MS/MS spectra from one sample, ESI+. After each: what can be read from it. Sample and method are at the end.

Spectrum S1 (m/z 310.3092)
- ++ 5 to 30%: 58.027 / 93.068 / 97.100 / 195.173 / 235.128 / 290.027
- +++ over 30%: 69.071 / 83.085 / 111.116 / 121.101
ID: C20H40NO+; most likely C20H39NO as [M+H]+. No structure assigned. Confidence 0.84. Retention time: 8365 s.
Annotated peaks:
- 195.173 C13H23O+
- 121.101 C9H13+
- 111.116 C8H15+
- 97.100 C7H13+
- 83.085 C6H11+
- 69.071 C5H9+

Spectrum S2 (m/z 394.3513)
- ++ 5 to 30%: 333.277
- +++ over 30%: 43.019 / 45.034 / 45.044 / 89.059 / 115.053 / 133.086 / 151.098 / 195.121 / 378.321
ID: Tentative composition C21H48NO5+. This spectrum alone may not be enough to confirm it. Confidence 0.53. Retention time: 8372 s.
Annotated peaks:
- 378.321 C20H44NO5+ loss of CH4
- 45.034 C2H5O+
- 43.019 C2H3O+

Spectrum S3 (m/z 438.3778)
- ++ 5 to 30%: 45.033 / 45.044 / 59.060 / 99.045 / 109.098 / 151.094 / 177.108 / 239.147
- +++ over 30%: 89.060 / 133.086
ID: Tentatively 2-[2-[2-[2-(2-tridecoxyethoxy)ethoxy]ethoxy]ethoxy]ethanol, CCCCCCCCCCCCCOCCOCCOCCOCCOCCO or a related isomer (C23H48O6, [M+NH4]+). Class: Organooxygen compounds. Confidence 0.51. Retention time: 8374 s.
Structure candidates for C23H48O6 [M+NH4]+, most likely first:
- 2-[2-[2-[2-(2-tridecoxyethoxy)ethoxy]ethoxy]ethoxy]ethanol, CCCCCCCCCCCCCOCCOCCOCCOCCOCCO (0.18)
- CCCCCCCCCCCC(C)OCCOCCOCCOCCOCCO (in silico) (0.05)
- something else (0.77)
Annotated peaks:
- 239.147 C10H23O6+
- 99.045 C5H7O2+
- 45.033 C2H5O+

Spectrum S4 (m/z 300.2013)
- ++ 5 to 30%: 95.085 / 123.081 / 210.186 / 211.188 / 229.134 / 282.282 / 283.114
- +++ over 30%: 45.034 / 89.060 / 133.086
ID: Likely Hexaethylene glycol, OCCOCCOCCOCCOCCOCCO (C12H26O7, [M+NH4]+). Confidence 0.88. Retention time: 8377 s.
Structure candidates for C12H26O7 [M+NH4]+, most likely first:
- Hexaethylene glycol, OCCOCCOCCOCCOCCOCCO (0.88)
- something else (0.12)
Annotated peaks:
- 133.086 C6H13O3+ (*CCOCCOCCO)
- 123.081 C8H11O+
- 95.085 C7H11+
- 89.060 C4H9O2+ (*CCOCCO)
- 45.034 C2H5O+

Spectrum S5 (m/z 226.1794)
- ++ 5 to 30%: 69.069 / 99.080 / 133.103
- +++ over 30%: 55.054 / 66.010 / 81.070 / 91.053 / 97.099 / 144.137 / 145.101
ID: C13H24NO2+; most likely C13H23NO2 as [M+H]+. No structure assigned. Confidence 0.79. Retention time: 8380 s.
Structure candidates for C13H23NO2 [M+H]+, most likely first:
- 2-piperidin-4-ylpropan-2-yl (E)-2-methylbut-2-enoate, CC=C(C)C(=O)OC(C)(C)C1CCNCC1 (0.09)
- 2-piperidin-4-ylpropan-2-yl 3-methylbut-2-enoate, CC(C)=CC(=O)OC(C)(C)C1CCNCC1 (0.04)
- something else (0.87)
Annotated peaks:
- 145.101 C11H13+ loss of C2H11NO2
- 144.137 C8H18NO+ loss of C5H6O
- 99.080 C6H11O+
- 91.053 C7H7+
- 81.070 C6H9+
- 69.069 C5H9+
- 66.010 C4H2O+•
- 55.054 C4H7+

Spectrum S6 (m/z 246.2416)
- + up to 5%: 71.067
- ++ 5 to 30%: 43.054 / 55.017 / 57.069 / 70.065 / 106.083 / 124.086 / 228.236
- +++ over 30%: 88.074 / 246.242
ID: Tentative composition C14H32NO2+. A better scan would help confirm this. Retention time: 8385 s.

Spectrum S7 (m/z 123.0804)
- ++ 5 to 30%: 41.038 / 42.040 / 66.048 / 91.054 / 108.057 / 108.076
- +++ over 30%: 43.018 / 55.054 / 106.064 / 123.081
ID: Tentative composition C8H11O+. Confidence 0.86. Retention time: 8385 s.
Annotated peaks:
- 123.081 precursor
- 108.057 C7H8O+•
- 91.054 C7H7+ loss of CH4O
- 55.054 C4H7+ loss of C4H4O
- 43.018 C2H3O+ loss of C6H8
- 41.038 C3H5+ loss of C5H6O

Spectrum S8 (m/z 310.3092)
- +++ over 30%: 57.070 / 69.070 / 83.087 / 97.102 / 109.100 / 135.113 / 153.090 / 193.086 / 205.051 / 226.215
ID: Tentatively the lipid FA 20:1 amide (C20H39NO, [M+H]+). Much of the strong signal is not assigned to this ion. Retention time: 8387 s.

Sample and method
Sample origin: Homo sapiens
Acquired on: 6545 Q-TOF LC/MS
Data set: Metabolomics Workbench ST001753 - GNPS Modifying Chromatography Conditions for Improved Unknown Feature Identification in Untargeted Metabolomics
